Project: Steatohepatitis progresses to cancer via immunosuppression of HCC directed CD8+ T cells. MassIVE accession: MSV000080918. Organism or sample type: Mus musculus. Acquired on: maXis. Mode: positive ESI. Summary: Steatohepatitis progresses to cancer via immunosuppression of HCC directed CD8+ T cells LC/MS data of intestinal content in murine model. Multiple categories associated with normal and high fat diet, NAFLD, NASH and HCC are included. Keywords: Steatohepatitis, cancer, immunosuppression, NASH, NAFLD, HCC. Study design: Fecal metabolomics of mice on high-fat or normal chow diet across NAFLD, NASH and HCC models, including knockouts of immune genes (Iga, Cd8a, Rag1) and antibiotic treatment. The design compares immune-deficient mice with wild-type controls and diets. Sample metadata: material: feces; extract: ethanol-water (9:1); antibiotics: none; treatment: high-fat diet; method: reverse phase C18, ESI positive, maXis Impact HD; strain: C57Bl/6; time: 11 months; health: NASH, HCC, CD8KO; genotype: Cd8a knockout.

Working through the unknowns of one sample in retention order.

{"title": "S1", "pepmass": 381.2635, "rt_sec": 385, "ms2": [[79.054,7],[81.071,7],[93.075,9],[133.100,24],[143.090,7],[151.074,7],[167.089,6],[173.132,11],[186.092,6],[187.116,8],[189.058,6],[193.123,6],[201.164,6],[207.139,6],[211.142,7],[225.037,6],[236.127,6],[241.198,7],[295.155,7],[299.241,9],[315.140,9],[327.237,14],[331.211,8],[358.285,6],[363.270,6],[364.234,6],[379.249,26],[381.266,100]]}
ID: Best ion formula, uncertain: C22H37O5+. A better scan would help confirm this.

{"title": "S2", "pepmass": 415.2122, "rt_sec": 386, "ms2": [[83.050,4,"C5H7O+"],[95.086,6,"C7H11+"],[119.086,100,"C9H11+"],[120.085,5],[121.100,5],[135.083,12],[196.123,5],[280.178,4],[281.145,4],[315.229,5],[369.231,4],[379.240,7],[398.231,4],[413.227,7],[413.268,45],[415.211,15,"C24H31O6+ (precursor)"]]}
ID: Ion C24H31O6+, likely [M+H]+ of C24H30O6; structure open. Confidence 0.80.
Structure candidates for C24H30O6 [M+H]+, most likely first: Dimethyldibenzylidene sorbitol, Cc1ccc(C2OC3COC(c4ccc(C)c(C)c4)OC3C(C(O)CO)O2)cc1C, p=14%; Austinoneol, C=C1C2(C)CC3=C(C)C4(C=CC(=O)OC4(C)C)CCC3(C)C1(C(=O)OC)C(=O)C2O, p=9%; CCc1ccc(C2OC3COC(c4ccc(CC)cc4)OC3C(C(O)CO)O2)cc1, p=5%; other, p=72%

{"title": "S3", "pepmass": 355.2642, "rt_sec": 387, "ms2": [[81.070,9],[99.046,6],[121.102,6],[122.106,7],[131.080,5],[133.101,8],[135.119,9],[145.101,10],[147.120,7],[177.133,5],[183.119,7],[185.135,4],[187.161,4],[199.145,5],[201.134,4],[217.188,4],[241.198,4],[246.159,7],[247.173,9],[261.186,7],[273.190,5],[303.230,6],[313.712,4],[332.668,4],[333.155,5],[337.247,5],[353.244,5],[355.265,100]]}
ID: Best ion formula, uncertain: C24H35O2+.

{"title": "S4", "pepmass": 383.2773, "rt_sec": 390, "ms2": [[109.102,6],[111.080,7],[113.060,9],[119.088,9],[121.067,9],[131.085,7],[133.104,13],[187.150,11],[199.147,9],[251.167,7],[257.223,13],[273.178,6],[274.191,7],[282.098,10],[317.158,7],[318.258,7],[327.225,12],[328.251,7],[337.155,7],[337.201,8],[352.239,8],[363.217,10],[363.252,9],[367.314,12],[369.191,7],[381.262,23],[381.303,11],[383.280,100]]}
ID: By mass alone: 109.102 C8H13+.

{"title": "S5", "pepmass": 401.3066, "rt_sec": 392, "ms2": [[119.086,6,"C9H11+"],[129.090,6],[145.104,7],[147.119,12,"C11H15+"],[149.135,7],[159.119,12],[161.134,13,"C12H17+"],[171.118,7,"C13H15+"],[173.134,7,"C13H17+"],[177.129,4,"C12H17O+"],[185.133,6,"C14H17+"],[199.148,4,"C15H19+"],[213.167,6],[221.156,7,"C14H21O2+"],[223.175,5],[227.144,4,"C16H19O+"],[227.181,5,"C17H23+"],[235.168,6],[241.198,4,"C18H25+"],[319.244,6,"C24H31+ loss of C2H10O3"],[337.253,22,"C24H33O+ loss of C2H8O2"],[338.258,4],[355.265,19,"C24H35O2+ loss of C2H6O"],[356.267,5],[371.298,9,"C25H39O2+ loss of CH2O"],[383.296,100,"C26H39O2+ loss of H2O"],[384.300,29],[401.308,84,"C26H41O3+ (precursor)"]]}
ID: [M+H-2H2O]+ of C26H44O5; a weak lead is CCOC(=O)CCC(C)C1CCC2C3C(O)C(O)C4CC(O)CCC4(C)C3CCC12C or something close to it. Class: Steroids and steroid derivatives. Confidence 0.52.
Structure candidates for C26H44O5 [M+H-2H2O]+, most likely first: CCOC(=O)CCC(C)C1CCC2C3C(O)C(O)C4CC(O)CCC4(C)C3CCC12C, p=40%; other, p=60%

{"title": "S6", "pepmass": 419.3167, "rt_sec": 393, "ms2": [[119.085,11,"C9H11+"],[121.101,11,"C9H13+"],[133.102,6,"C10H13+"],[135.117,6,"C10H15+"],[147.117,12,"C11H15+"],[149.134,7,"C11H17+"],[155.108,6,"C9H15O2+"],[157.102,7,"C12H13+"],[159.118,11,"C12H15+"],[161.134,20,"C12H17+"],[163.149,7,"C12H19+"],[173.135,11],[175.150,6,"C13H19+"],[177.130,13],[187.148,6,"C14H19+"],[199.153,10],[213.169,8],[221.152,6],[241.159,7],[337.256,22,"C24H33O+ loss of C2H10O3"],[355.266,24,"C24H35O2+ loss of C2H8O2"],[356.268,6],[371.299,11,"C25H39O2+ loss of CH4O2"],[383.297,100,"C26H39O2+ loss of 2 H2O"],[384.298,34],[401.305,76,"C26H41O3+ loss of H2O"],[402.309,24],[419.316,10,"C26H43O4+ (precursor)"]]}
ID: Ion C26H43O4+, likely [M+H]+ of C26H42O4; structure open. Class: Steroids and steroid derivatives. Confidence 0.90.

{"title": "S7", "pepmass": 124.0403, "rt_sec": 394, "ms2": [[78.034,3,"C5H4N+ loss of CH2O2"],[90.943,4],[96.045,4,"C5H6NO+ loss of CO"],[124.041,100,"C6H6NO2+ (precursor)"]]}
ID: [M+H]+ of C6H5NO2; best candidate, uncertain: Picolinic acid, O=C(O)c1ccccn1. Confidence 0.66.
Structure candidates for C6H5NO2 [M+H]+, most likely first: Picolinic acid, O=C(O)c1ccccn1, p=66%; other, p=34%

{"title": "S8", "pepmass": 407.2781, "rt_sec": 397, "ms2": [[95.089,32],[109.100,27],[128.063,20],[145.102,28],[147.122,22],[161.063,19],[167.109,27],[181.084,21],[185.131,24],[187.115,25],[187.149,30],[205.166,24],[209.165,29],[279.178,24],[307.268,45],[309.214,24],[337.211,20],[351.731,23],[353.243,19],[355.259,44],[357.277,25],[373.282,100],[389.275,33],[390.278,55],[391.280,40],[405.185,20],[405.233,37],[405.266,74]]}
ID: Composition C24H39O5+; not identified further. A better scan would help confirm this. Some main peaks are unassigned, so the spectrum may be mixed.

{"title": "S9", "pepmass": 451.3431, "rt_sec": 400, "ms2": [[119.086,11,"C9H11+"],[122.028,6],[129.056,11,"C6H9O3+"],[133.102,8,"C10H13+"],[147.113,12],[149.135,17],[161.102,7],[161.135,16,"C12H17+"],[175.151,5],[177.142,5],[195.141,6],[199.045,5],[201.166,8,"C15H21+"],[209.158,6],[215.183,8],[241.192,6],[251.186,5,"C12H27O5+"],[273.180,5],[397.269,9],[398.315,6],[414.290,6],[415.323,100,"C27H43O3+ loss of 2 H2O"],[416.328,27],[417.305,6,"C26H41O4+ loss of CH6O"],[430.272,6],[431.244,5],[433.320,8],[449.293,46]]}
ID: Best ion formula, uncertain: C27H47O5+. Class: Steroids and steroid derivatives. Confidence 0.83.

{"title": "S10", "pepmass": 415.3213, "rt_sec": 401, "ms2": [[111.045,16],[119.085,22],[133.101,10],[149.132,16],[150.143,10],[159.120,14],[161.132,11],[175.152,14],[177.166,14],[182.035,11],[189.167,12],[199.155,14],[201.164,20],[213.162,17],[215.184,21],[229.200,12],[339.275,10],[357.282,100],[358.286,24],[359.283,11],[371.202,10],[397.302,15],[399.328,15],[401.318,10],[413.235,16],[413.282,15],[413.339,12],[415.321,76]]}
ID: Best ion formula, uncertain: C27H43O3+.

{"title": "S11", "pepmass": 524.3434, "rt_sec": 402, "ms2": [[86.096,24,"C5H12N+"],[132.103,100,"C6H14NO2+"],[133.102,42,"C10H13+"],[142.028,37],[147.117,13,"C11H15+"],[150.062,23],[159.119,17,"C12H15+"],[161.134,11,"C12H17+"],[164.154,11],[189.167,12,"C11H25S+"],[201.161,14],[215.176,12],[219.114,11],[261.179,15],[269.185,11],[315.235,14],[321.258,12],[339.266,16],[449.249,17],[455.253,13],[472.352,12],[473.319,12],[488.318,90,"C29H46NO3S+ loss of 2 H2O"],[489.327,24],[504.304,13],[506.334,34,"C29H48NO4S+ loss of H2O"],[521.339,27],[522.349,20]]}
ID: Best ion formula, uncertain: C29H50NO5S+. Class: Steroids and steroid derivatives. Confidence 0.81.
Structure candidates for C29H49NO5S [M+H]+, most likely first: Met-CDCA, CSCCC(NC(=O)CCC(C)C1CCC2C3C(O)CC4CC(O)CCC4(C)C3CCC12C)C(=O)O, p=7%; CCOC(=O)C(CS)NC(=O)CCC(C)C1CCC2C3C(O)CC4CC(O)CCC4(C)C3CCC12C (in silico), p=5%; other, p=88%

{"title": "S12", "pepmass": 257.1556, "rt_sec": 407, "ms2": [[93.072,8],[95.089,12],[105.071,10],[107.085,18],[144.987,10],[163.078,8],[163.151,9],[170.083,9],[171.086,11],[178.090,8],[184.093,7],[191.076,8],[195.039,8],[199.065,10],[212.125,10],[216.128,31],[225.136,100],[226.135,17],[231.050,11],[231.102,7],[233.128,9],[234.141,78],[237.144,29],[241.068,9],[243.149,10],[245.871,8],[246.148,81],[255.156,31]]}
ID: By mass alone: 105.071 C8H9+, 93.072 C7H9+.

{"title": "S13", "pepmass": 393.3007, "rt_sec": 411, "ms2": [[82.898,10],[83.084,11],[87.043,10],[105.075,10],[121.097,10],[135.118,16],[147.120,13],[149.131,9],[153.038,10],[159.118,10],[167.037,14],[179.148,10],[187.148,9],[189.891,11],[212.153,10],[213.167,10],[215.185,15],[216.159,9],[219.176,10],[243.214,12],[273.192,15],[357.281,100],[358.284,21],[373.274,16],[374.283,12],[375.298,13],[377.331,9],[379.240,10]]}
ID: Best ion formula, uncertain: C24H41O4+.

{"title": "S14", "pepmass": 452.2785, "rt_sec": 416, "ms2": [[81.070,9,"C6H9+"],[104.107,10,"C5H14NO+"],[135.087,6],[173.094,6],[175.148,7,"C13H19+"],[184.079,19],[189.164,7,"C14H21+"],[195.902,7],[209.155,7,"C13H21O2+"],[235.176,8],[269.223,6],[280.264,15,"C18H34NO+"],[281.273,9],[290.182,7],[311.257,47,"C19H35O3+"],[319.230,7,"C20H31O3+"],[319.259,6],[353.241,6],[357.291,10],[375.295,8],[391.685,6],[392.182,7],[415.292,16],[417.298,9],[434.267,15,"C21H41NO6P+ loss of H2O"],[449.277,12],[449.349,6],[452.279,100,"C21H43NO7P+ (precursor)"]]}
ID: Best ion formula, uncertain: C21H43NO7P+. Class: Glycerophospholipids. Confidence 0.58.

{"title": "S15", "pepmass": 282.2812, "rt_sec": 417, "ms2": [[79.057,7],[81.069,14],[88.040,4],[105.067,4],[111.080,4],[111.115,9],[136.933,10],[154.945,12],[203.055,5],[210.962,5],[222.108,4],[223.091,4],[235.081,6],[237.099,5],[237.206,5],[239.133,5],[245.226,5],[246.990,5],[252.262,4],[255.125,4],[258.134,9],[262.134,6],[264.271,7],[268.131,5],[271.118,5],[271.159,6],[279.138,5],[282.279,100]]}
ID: Composition C18H36NO+; not identified further. A better scan would help confirm this.

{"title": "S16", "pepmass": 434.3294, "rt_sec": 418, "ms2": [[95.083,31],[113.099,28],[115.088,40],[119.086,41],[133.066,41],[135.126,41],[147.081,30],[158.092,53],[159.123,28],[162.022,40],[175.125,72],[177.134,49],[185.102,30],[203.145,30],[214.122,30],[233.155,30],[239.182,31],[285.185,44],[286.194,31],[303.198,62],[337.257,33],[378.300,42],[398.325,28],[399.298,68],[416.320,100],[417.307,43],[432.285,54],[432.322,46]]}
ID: Best ion formula, uncertain: C26H44NO4+.

{"title": "S17", "pepmass": 437.3504, "rt_sec": 419, "ms2": [[95.087,5,"C7H11+"],[109.098,5],[116.070,5],[123.077,7,"C3H11N2O3+"],[142.033,7],[155.016,5],[158.098,5,"C11H12N+"],[161.134,5,"C12H17+"],[169.097,5,"C8H13N2O2+"],[175.119,7,"C6H15N4O2+"],[195.137,6],[216.068,7,"C12H10NO3+"],[223.170,5,"C14H23O2+"],[268.269,18],[269.263,5],[285.163,7],[299.260,100,"C18H35O3+"],[300.265,35],[301.218,6],[303.198,6],[378.302,5,"C23H40NO3+ loss of CH5N3"],[379.227,7],[381.278,9],[417.303,8],[417.324,7],[422.267,22],[435.330,5],[437.352,84,"C24H45N4O3+ (precursor)"]]}
ID: Likely the lipid FA 18:2 amide of arginine (C24H44N4O3, [M+H]+). Confidence 0.83.

{"title": "S18", "pepmass": 406.2632, "rt_sec": 419, "ms2": [[79.055,10,"C6H7+"],[81.069,11,"C6H9+"],[95.086,13,"C7H11+"],[121.104,11],[137.142,13],[151.157,10],[161.133,12,"C12H17+"],[167.111,10],[173.138,7,"C10H21S+"],[177.165,7,"C13H21+"],[191.149,10,"C10H23OS+"],[233.228,8,"C17H29+"],[247.169,10],[261.223,14,"C18H29O+"],[296.239,7],[307.264,100,"C20H35O2+ loss of H5NO3S"],[308.269,20],[331.267,7,"C19H39O2S+ loss of CHNO3"],[337.237,8,"C20H33O4+ loss of H7NOS"],[339.259,7],[347.071,9],[355.267,13],[360.717,7],[373.280,18],[379.227,9],[387.255,8],[391.290,10],[404.245,10]]}
ID: Best ion formula, uncertain: C20H40NO5S+. A better scan would help confirm this. Confidence 0.72.

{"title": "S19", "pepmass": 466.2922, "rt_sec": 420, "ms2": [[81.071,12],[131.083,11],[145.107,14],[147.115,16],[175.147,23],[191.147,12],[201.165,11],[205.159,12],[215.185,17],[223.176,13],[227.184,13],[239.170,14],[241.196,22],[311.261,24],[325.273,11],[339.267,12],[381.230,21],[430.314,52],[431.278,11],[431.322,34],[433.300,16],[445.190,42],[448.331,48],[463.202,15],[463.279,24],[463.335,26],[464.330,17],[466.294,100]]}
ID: Best ion formula, uncertain: C22H45NO7P+. A better scan would help confirm this.
